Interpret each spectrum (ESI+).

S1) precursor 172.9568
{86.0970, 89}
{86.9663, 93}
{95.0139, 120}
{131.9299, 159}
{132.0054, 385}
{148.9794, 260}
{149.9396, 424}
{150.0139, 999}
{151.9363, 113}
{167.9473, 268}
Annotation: Not annotated. It comes off at 2.0 min.

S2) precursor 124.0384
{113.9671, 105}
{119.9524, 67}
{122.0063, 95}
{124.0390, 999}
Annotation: Best ion formula, uncertain: C6H6NO2+. A better scan would help confirm this. It comes off at 2.7 min.

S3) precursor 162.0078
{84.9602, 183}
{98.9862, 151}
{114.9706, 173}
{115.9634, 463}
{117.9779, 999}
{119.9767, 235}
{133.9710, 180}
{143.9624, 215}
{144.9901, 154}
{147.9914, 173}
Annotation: Not annotated. It comes off at 4.9 min.

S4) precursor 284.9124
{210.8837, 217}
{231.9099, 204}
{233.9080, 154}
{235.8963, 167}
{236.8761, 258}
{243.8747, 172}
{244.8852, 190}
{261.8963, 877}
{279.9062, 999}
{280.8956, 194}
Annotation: Unassigned. It comes off at 7.7 min.

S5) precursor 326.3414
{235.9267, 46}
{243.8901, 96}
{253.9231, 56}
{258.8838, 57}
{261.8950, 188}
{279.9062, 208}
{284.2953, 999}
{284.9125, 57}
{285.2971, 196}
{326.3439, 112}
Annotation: Best ion formula, uncertain: C21H44NO+. (p = 0.63). It comes off at 9.2 min.
Assigned peaks: 284.2953 = C18H38NO+ (loss of C3H6) | 326.3439 = C21H44NO+ (precursor)

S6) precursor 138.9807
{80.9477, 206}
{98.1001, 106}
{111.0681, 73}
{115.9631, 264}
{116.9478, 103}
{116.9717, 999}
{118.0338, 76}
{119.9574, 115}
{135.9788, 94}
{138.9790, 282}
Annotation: Reads as inorganic or metal-containing ion. (p = 0.80). It comes off at 9.6 min.

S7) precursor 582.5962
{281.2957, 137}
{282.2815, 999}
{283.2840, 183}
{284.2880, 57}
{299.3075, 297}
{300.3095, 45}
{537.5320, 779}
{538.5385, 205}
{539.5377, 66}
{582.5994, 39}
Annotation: Tentatively N-[2-(hexadecanoylamino)ethyl]octadecanamide, CCCCCCCCCCCCCCCCCC(=O)NCCNC(=O)CCCCCCCCCCCCCCC or a related isomer (C36H72N2O2, [M+NH4]+). (p = 0.69). It comes off at 12.8 min.
Ranked candidates for C36H72N2O2 [M+NH4]+: N-[2-(hexadecanoylamino)ethyl]octadecanamide, CCCCCCCCCCCCCCCCCC(=O)NCCNC(=O)CCCCCCCCCCCCCCC: 0.69 | none of these: 0.31
Assigned peaks: 281.2957 = C18H37N2+ | 282.2815 = C18H36NO+ | 299.3075 = C18H39N2O+ | 582.5994 = C36H76N3O2+ (precursor)

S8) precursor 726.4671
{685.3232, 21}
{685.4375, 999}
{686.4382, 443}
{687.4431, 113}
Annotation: Tentative formulas, best first: C35H68NO14+ (score 0.39, explains 69%). It comes off at 13.0 min.

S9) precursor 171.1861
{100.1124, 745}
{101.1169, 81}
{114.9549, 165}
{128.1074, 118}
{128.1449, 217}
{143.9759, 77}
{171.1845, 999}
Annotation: Best ion formula, uncertain: C10H23N2+. This spectrum alone may not be enough to confirm it. (p = 0.56). It comes off at 14.6 min.
Assigned peaks: 100.1124 = C6H14N+ (loss of C4H9N) | 171.1845 = C10H23N2+ (precursor)

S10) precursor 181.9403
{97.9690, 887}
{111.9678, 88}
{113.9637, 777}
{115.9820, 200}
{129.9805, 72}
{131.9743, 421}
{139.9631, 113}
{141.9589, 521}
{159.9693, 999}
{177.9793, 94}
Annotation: Reads as inorganic or metal-containing ion. (p = 0.80). It comes off at 15.0 min.

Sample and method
MS platform: maXis
Run type: blank
Study: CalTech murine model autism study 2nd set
